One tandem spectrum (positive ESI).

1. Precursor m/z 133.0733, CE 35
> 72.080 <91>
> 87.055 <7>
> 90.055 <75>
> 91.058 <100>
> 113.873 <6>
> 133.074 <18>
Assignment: No confident match or formula. The spectrum may be mixed. RT = 9.8 min

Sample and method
Sample origin: Homo sapiens
Instrument: Obitrap ID-X Tribrid
Run details: method: HILIC, positive ESI, metabolomics; time: 2-10 days (fresh, pre-placement); decomposition stage: Fresh; clinical group: deceased body donor; material: tibial bone
Study: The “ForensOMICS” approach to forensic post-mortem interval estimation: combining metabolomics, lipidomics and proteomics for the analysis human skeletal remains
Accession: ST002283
